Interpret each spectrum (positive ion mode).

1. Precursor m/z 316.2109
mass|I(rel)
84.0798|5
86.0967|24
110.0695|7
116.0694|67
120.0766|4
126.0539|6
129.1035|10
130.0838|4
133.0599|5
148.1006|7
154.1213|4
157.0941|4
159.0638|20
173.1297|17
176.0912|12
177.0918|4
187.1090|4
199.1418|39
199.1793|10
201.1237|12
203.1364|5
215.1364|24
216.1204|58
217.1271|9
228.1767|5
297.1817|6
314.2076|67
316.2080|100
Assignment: Likely formula C16H29NO5 ([M+H]+, ion C16H30NO5+). Eluted at 2.1 min.
Ranked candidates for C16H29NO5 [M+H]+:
  COC(=O)CCC(=O)OCCN1C(C)(C)CC(O)CC1(C)C: 0.43
  C=C(CC(=O)OC)OOCCN1C(C)(C)CC(O)CC1(C)C: 0.09
  COC(=O)CCC(=O)OCCN1C(C)(C)CCC(O)C1(C)C: 0.03
  not listed: 0.45
Peak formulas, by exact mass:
  316.2080 = precursor
  216.1204 = C10H18NO4+ (loss of C6H12O)
  187.1090 = C13H15O+ (loss of C3H15NO4)
  176.0912 = C7H14NO4+ (loss of C9H16O)
  173.1297 = C13H17+ (loss of C3H13NO5)
  159.0638 = C7H11O4+ (loss of C9H19NO)
  154.1213 = C9H16NO+ (loss of C7H14O4)
  130.0838 = C6H12NO2+ (loss of C10H18O3)
  126.0539 = C6H8NO2+ (loss of C10H22O3)
  116.0694 = C5H10NO2+
  86.0967 = C5H12N+
  84.0798 = C5H10N+

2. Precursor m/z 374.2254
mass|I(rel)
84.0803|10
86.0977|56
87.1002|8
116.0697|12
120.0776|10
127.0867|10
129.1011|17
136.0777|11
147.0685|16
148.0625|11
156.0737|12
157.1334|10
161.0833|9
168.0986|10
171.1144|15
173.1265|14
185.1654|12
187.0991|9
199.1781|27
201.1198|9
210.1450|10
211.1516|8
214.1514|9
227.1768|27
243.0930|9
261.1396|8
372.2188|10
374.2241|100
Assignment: Ion formula probably C17H32N3O6+. This scan alone may not settle the call. Eluted at 2.1 min.
Ranked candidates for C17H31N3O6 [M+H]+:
  Leu-Leu-Glu, CC(C)CC(N)C(=O)NC(CC(C)C)C(=O)NC(CCC(=O)O)C(=O)O: 0.13
  Ile-Leu-Glu, CCC(C)C(N)C(=O)NC(CC(C)C)C(=O)NC(CCC(=O)O)C(=O)O: 0.03
  not listed: 0.84
Peak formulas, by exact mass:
  374.2241 = precursor
  214.1514 = C10H20N3O2+ (loss of C7H12O4)
  210.1450 = C7H20N3O4+ (loss of C10H12O2)
  199.1781 = C11H23N2O+ (loss of C6H9NO5)
  185.1654 = C10H21N2O+ (loss of C7H11NO5)
  173.1265 = C8H17N2O2+
  171.1144 = C13H15+
  168.0986 = C4H14N3O4+
  157.1334 = C8H17N2O+
  129.1011 = C6H13N2O+
  127.0867 = C6H11N2O+
  116.0697 = C5H10NO2+
  86.0977 = C5H12N+
  84.0803 = C5H10N+

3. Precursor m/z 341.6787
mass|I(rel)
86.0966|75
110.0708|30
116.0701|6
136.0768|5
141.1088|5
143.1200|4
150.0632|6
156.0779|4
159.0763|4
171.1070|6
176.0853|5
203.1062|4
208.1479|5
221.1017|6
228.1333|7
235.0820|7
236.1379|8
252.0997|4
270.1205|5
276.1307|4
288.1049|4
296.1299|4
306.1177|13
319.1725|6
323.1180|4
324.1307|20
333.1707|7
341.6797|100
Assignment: Small ions: 116.0701 C5H10NO2+, 86.0966 C5H12N+. Commonly read as 86.0966 (leucine or isoleucine immonium), though other structures fit. Eluted at 2.1 min.

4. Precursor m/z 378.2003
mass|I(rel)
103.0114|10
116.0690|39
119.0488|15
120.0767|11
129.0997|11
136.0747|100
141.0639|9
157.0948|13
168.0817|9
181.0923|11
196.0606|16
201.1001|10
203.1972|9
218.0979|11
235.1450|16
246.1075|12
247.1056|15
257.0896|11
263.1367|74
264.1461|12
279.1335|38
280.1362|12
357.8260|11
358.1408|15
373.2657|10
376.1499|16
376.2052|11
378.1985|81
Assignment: Ion formula probably C19H28N3O5+. Eluted at 2.1 min.
Ranked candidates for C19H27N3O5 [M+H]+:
  Val-Tyr-Pro, CC(C)C(N)C(=O)NC(Cc1ccc(O)cc1)C(=O)N1CCCC1C(=O)O: 0.33
  Tyr-Val-Pro, CC(C)C(NC(=O)C(N)Cc1ccc(O)cc1)C(=O)N1CCCC1C(=O)O: 0.12
  not listed: 0.55
Peak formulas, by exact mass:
  378.1985 = precursor
  279.1335 = C14H19N2O4+ (loss of C5H9NO)
  264.1461 = C17H18N3+ (loss of C2H10O5)
  263.1367 = C14H19N2O3+ (loss of C5H9NO2)
  247.1056 = C13H15N2O3+ (loss of C6H13NO2)
  246.1075 = C9H16N3O5+ (loss of C10H12)
  201.1001 = C12H13N2O+ (loss of C7H15NO4)
  196.0606 = C9H10NO4+ (loss of C10H18N2O)
  157.0948 = C7H13N2O2+
  141.0639 = C6H9N2O2+
  136.0747 = C8H10NO+
  129.0997 = C6H13N2O+
  120.0767 = C3H10N3O2+
  119.0488 = C8H7O+
  116.0690 = C5H10NO2+
  103.0114 = C2H3N2O3+

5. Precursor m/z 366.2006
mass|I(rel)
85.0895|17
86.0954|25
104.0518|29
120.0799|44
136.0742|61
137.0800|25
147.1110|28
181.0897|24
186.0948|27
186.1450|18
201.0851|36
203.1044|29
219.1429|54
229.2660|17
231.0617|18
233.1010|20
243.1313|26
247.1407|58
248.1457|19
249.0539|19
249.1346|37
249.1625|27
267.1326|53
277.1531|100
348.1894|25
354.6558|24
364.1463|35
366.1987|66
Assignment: Ion formula probably C18H28N3O5+. Eluted at 2.1 min.
Ranked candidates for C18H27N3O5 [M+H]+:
  Tyr-Leu-Ala, CC(C)CC(NC(=O)C(N)Cc1ccc(O)cc1)C(=O)NC(C)C(=O)O: 0.05
  Ile-Tyr-Ala, CCC(C)C(N)C(=O)NC(Cc1ccc(O)cc1)C(=O)NC(C)C(=O)O: 0.04
  Leu-Tyr-Ala, CC(C)CC(N)C(=O)NC(Cc1ccc(O)cc1)C(=O)NC(C)C(=O)O: 0.03
  Tyr-Ile-Ala, CCC(C)C(NC(=O)C(N)Cc1ccc(O)cc1)C(=O)NC(C)C(=O)O: 0.03
  not listed: 0.85
Peak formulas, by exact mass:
  366.1987 = precursor
  348.1894 = C18H26N3O4+ (loss of H2O)
  277.1531 = C15H21N2O3+ (loss of C3H7NO2)
  267.1326 = C13H19N2O4+ (loss of C5H9NO)
  247.1407 = C14H19N2O2+ (loss of C4H9NO3)
  243.1313 = C11H19N2O4+ (loss of C7H9NO)
  203.1044 = C13H15O2+ (loss of C5H13N3O3)
  201.0851 = C8H13N2O4+ (loss of C10H15NO)
  147.1110 = C6H15N2O2+
  136.0742 = C8H10NO+
  120.0799 = C8H10N+
  86.0954 = C5H12N+

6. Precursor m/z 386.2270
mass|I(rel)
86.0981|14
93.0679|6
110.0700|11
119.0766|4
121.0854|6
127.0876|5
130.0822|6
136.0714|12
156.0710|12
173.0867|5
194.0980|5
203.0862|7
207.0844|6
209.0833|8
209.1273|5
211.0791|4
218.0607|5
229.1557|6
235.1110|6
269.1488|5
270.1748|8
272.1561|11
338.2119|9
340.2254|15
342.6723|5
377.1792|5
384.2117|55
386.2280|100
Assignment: Ion formula probably C18H32N3O6+. This scan alone may not settle the call. Eluted at 2.1 min.

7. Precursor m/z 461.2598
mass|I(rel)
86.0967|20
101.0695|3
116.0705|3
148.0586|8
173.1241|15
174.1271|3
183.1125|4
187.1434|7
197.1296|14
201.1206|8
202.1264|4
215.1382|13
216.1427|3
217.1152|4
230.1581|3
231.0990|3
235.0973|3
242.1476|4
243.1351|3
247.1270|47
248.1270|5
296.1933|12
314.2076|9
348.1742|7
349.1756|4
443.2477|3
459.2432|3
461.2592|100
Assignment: Likely formula C20H36N4O8 ([M+H]+, ion C20H37N4O8+). This scan alone may not settle the call. Eluted at 2.1 min.
Peak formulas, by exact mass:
  461.2592 = precursor
  443.2477 = C20H35N4O7+ (loss of H2O)
  349.1756 = C18H25N2O5+ (loss of C2H12N2O3)
  348.1742 = C14H26N3O7+ (loss of C6H11NO)
  314.2076 = C15H28N3O4+ (loss of C5H9NO4)
  296.1933 = C15H26N3O3+ (loss of C5H11NO5)
  248.1270 = C14H18NO3+
  247.1270 = C10H19N2O5+
  242.1476 = C11H20N3O3+
  231.0990 = C14H15O3+
  217.1152 = C9H17N2O4+
  215.1382 = C10H19N2O3+
  201.1206 = C9H17N2O3+
  197.1296 = C15H17+
  187.1434 = C9H19N2O2+
  183.1125 = C9H15N2O2+
  148.0586 = C5H10NO4+
  116.0705 = C5H10NO2+
  101.0695 = C4H9N2O+
  86.0967 = C5H12N+

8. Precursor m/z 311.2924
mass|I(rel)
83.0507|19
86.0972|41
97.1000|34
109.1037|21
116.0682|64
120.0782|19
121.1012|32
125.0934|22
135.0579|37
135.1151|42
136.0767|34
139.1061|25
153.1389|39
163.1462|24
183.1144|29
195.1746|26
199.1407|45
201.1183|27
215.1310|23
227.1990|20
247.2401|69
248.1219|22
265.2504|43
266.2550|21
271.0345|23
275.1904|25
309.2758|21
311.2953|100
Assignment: Precursor loses C2H6O to 265.2504. Small ions: 97.1000 C7H13+, 86.0972 C5H12N+. Commonly read as 86.0972 (leucine or isoleucine immonium), though other structures fit. Eluted at 2.1 min.

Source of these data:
Species: Mus musculus
Mass spectrometer: maXis
Study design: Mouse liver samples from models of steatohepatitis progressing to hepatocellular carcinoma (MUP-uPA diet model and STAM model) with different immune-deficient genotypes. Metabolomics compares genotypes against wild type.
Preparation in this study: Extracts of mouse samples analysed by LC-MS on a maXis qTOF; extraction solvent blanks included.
Sample: model: MUP-uPA; genotype: wild type
Data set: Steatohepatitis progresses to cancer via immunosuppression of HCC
